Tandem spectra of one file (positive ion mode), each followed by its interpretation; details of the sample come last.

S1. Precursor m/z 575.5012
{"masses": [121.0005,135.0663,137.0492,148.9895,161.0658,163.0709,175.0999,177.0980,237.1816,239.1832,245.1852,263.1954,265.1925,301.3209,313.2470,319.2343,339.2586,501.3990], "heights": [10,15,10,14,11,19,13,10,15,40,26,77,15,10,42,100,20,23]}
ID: Ion formula probably C37H67O4+. A better scan would help confirm this. Much of the strong signal is not assigned to this ion. Retention 27.2 min.

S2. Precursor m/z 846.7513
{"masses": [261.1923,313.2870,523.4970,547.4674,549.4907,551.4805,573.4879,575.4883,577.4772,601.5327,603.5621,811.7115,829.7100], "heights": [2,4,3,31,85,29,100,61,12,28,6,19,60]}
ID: Ion formula probably C53H100NO6+. Retention 27.3 min.

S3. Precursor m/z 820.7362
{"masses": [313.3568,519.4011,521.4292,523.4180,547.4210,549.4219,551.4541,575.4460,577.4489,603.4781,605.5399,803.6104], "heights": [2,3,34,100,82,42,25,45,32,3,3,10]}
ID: Composition C51H98NO6+; not identified further. A better scan would help confirm this. Much of the strong signal is not assigned to this ion. Retention 27.3 min.

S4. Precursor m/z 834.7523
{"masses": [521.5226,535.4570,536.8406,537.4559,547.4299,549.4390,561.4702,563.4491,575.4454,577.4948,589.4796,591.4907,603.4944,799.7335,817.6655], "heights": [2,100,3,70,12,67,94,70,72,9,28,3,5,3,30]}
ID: Composition C52H100NO6+; not identified further. A better scan would help confirm this. Retention 27.3 min.

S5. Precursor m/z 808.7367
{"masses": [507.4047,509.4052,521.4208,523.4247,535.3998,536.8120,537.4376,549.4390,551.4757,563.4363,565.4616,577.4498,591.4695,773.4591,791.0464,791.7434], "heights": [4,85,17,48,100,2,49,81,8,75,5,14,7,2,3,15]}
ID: Ion formula probably C50H98NO6+. A better scan would help confirm this. Much of the strong signal is not assigned to this ion. Retention 27.4 min.

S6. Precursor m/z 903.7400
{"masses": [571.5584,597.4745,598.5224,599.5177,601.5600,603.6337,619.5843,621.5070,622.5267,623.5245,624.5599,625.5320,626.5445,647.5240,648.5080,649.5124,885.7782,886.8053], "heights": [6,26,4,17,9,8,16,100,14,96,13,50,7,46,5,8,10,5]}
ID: Ion C57H100NaO6+, likely [M+Na]+ of C57H100O6; structure open. Likely class: Glycerolipids. A better scan would help confirm this. Retention 27.4 min.
Peak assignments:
599.5177: C41H68NaO+
622.5267: C40H71NaO3+•
623.5245: C38H71O6+
625.5320: C43H70NaO+

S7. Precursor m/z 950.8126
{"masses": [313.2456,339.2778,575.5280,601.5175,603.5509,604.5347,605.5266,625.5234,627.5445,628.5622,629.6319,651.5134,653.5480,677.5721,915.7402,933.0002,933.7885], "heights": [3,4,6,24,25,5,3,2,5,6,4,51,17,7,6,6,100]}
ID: Ion formula probably C61H108NO6+. Retention 27.5 min.
Peak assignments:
601.5175: C39H69O4+
603.5509: C43H71O+
653.5480: C43H73O4+
677.5721: C42H77O6+
933.7885: C61H105O6+ (NH3 lost)

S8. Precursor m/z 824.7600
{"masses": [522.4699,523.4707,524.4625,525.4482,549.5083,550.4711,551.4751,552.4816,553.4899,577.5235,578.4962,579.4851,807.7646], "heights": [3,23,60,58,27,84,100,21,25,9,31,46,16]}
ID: Ion formula probably C51H100NO6+. What was isolated is the M+2 isotope of that ion. Retention 27.6 min.

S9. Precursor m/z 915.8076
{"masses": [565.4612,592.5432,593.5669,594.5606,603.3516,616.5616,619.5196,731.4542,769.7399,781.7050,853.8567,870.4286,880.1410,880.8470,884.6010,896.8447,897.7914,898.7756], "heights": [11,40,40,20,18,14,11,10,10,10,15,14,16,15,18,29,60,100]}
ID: Ion formula probably C57H107N2O6+. This ion alone may not settle the call. Retention 27.6 min.

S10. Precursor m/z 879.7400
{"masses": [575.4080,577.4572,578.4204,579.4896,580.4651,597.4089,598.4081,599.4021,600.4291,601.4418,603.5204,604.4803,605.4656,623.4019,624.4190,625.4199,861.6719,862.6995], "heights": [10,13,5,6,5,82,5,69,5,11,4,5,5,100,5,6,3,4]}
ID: Ion formula probably C55H100NaO6+. A better scan would help confirm this. Retention 27.7 min.

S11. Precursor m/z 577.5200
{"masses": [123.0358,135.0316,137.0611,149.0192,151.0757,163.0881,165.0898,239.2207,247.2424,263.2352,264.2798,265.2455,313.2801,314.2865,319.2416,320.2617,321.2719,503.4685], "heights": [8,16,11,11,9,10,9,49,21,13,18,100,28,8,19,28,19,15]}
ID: Composition C37H69O4+; not identified further. A better scan would help confirm this. Much of the strong signal is not assigned to this ion. Retention 27.7 min.

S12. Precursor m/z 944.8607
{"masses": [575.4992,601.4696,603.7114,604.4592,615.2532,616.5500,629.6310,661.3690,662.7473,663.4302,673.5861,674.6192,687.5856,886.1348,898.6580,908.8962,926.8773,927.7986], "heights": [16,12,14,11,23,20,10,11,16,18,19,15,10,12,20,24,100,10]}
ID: Ion formula probably C60H114NO6+. Retention 27.7 min.

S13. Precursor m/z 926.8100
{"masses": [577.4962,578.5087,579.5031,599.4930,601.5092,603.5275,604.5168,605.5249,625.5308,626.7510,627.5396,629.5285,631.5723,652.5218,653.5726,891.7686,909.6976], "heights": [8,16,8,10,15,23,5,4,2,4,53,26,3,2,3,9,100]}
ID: Composition C59H108NO6+; not identified further. A better scan would help confirm this. Much of the strong signal is not assigned to this ion. Retention 27.7 min.

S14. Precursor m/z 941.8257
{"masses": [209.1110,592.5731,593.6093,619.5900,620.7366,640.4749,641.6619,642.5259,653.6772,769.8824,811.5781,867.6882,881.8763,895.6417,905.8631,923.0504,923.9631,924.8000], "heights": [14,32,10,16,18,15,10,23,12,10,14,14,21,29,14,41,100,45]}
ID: Ion formula probably C59H109N2O6+. This ion alone may not settle the call. Retention 27.7 min.

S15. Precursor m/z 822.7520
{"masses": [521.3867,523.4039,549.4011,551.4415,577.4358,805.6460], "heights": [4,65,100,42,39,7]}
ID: Composition C51H100NO6+; not identified further. A better scan would help confirm this. Much of the strong signal is not assigned to this ion. Retention 27.7 min.

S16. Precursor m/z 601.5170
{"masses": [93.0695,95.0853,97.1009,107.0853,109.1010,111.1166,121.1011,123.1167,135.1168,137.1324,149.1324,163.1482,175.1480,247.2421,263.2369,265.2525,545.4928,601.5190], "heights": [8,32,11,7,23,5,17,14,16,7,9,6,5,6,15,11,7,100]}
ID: Ion formula probably C39H69O4+. Retention 27.8 min.
Peak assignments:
93.0695: C7H9+
95.0853: C7H11+
97.1009: C7H13+
107.0853: C8H11+
109.1010: C8H13+
111.1166: C8H15+
121.1011: C9H13+
123.1167: C9H15+
135.1168: C10H15+
137.1324: C10H17+
149.1324: C11H17+
163.1482: C12H19+
175.1480: C13H19+
247.2421: C18H31+
263.2369: C18H31O+
265.2525: C18H33O+
545.4928: C36H65O3+ (C3H4O lost)
601.5190: C39H69O4+ precursor

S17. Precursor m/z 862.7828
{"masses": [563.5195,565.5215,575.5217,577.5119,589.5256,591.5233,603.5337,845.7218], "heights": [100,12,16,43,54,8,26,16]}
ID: Ion formula probably C54H104NO6+. Retention 27.8 min.

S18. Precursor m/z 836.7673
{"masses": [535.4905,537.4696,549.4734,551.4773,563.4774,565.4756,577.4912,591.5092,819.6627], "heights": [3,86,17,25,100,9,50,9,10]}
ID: Ion formula probably C52H102NO6+. Much of the strong signal is not assigned to this ion. Retention 27.8 min.

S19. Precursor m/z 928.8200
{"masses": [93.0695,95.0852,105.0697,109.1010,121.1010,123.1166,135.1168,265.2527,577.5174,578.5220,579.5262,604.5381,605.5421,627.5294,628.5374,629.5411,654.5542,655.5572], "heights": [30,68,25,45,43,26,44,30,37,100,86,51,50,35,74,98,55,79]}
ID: Composition C59H108NO6+; not identified further. What was isolated is the M+2 isotope of that ion. Retention 27.9 min.

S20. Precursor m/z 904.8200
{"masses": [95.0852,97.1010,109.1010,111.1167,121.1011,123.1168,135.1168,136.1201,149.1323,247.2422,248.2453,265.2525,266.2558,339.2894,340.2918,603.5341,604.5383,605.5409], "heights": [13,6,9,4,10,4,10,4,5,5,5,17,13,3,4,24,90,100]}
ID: Ion formula probably C57H108NO6+. What was isolated is the M+2 isotope of that ion. Retention 28.0 min.

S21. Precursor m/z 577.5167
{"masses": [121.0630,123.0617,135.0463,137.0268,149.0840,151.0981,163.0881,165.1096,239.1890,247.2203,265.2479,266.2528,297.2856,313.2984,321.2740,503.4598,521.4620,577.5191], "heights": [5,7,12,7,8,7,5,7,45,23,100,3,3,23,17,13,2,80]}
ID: Composition C37H69O4+; not identified further. A better scan would help confirm this. Much of the strong signal is not assigned to this ion. Retention 28.0 min.

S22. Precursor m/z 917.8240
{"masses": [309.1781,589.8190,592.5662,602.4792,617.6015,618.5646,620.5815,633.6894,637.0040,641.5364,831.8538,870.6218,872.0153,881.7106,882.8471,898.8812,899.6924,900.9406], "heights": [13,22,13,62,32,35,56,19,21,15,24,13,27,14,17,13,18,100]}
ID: Ion formula probably C57H109N2O6+. A better scan would help confirm this. Much of the strong signal is not assigned to this ion. Retention 28.1 min.

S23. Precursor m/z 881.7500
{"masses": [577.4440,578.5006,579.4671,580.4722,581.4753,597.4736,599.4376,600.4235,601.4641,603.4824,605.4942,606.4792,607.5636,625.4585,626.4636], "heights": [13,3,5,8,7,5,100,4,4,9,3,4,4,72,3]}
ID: Composition C55H102NaO6+; not identified further. A better scan would help confirm this. Much of the strong signal is not assigned to this ion. Retention 28.1 min.

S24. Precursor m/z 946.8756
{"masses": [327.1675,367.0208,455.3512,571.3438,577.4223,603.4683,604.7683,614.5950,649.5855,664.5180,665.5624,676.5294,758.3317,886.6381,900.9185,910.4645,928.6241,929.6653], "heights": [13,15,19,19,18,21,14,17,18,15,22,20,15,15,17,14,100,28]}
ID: Ion formula probably C60H116NO6+. Retention 28.1 min.

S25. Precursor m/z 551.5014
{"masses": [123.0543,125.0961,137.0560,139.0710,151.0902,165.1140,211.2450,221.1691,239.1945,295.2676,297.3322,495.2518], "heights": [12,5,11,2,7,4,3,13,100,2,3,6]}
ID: Composition C35H67O4+; not identified further. A better scan would help confirm this. Much of the strong signal is not assigned to this ion. Retention 28.1 min.

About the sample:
Acquired on: LTQ Velos ETD
Method: LC-MS/MS lipidomics, positive mode
Run type: pooled QC
Project: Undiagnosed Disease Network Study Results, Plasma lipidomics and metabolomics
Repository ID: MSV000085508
